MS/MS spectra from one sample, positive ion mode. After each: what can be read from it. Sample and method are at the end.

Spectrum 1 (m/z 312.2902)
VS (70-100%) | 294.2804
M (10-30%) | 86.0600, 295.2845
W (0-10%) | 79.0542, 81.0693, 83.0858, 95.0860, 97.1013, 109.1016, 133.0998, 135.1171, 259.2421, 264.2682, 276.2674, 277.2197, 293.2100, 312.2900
A weak lead: SPB 19:2;O2, C19H37NO2, [M+H]+. Confidence 0.51. RT = 6.5 min

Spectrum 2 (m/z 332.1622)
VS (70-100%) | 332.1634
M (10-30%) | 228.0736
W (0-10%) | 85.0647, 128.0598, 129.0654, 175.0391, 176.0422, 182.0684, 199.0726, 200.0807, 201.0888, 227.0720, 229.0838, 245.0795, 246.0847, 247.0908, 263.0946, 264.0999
The ion is C20H23NNaO2+. This ion alone may not settle the call. RT = 6.5 min

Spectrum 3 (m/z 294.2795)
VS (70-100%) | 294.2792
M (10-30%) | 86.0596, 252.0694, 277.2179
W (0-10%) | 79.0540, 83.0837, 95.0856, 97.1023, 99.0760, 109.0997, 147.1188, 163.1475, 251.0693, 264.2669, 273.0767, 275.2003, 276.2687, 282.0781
The ion is C19H36NO+. RT = 6.5 min

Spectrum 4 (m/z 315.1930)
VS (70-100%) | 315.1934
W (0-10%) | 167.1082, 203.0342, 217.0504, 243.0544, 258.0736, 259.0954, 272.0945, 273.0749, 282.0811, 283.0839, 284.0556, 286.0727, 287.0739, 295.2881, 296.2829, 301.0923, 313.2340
Best ion formula, uncertain: C18H28NaO3+. May be an in-source fragment. RT = 6.4 min

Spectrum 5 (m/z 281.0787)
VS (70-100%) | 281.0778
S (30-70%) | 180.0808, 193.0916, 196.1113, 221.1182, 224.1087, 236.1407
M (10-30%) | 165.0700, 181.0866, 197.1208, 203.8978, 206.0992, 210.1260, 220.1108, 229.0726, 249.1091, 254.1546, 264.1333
Best ion formula, uncertain: C15H14NaO4+. A better scan would help confirm this. Some main peaks are unassigned, so the spectrum may be mixed. RT = 6.5 min

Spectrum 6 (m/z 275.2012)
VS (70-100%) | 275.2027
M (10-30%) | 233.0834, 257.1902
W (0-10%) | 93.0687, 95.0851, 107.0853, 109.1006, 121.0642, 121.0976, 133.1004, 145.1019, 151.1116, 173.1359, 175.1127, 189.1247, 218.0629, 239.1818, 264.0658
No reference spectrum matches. No confident formula. Neutral losses: H2O to 257.1902. By mass alone: 145.1019 C11H13+, 109.1006 C8H13+, 107.0853 C8H11+, 95.0851 C7H11+. RT = 6.4 min

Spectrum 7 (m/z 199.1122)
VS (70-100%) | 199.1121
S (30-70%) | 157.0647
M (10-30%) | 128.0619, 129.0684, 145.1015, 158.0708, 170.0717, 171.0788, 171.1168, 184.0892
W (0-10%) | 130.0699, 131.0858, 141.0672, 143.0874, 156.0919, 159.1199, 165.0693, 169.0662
The ion is C14H15O+. A better scan would help confirm this. RT = 6.4 min

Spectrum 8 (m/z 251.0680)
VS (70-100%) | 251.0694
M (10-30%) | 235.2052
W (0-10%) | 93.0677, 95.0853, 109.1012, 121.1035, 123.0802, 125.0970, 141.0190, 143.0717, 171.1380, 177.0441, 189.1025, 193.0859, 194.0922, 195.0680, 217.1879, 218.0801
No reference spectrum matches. No confident formula. By mass alone: 141.0190 C6H5O4+, 125.0970 C8H13O+, 109.1012 C8H13+, 95.0853 C7H11+. RT = 6.5 min

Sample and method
Organism: Citrus sinensis
MS platform: maXis 4G
Study design: Leaf tissue of sweet orange trees from orchards was profiled by untargeted metabolomics. Trees include huanglongbing (greening) affected trees and survivor trees with modest decline.
Preparation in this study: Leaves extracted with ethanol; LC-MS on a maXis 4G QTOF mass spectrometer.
Extract: ethanol
Material: leaf
Method: maXis 4G LC-MS
Dataset: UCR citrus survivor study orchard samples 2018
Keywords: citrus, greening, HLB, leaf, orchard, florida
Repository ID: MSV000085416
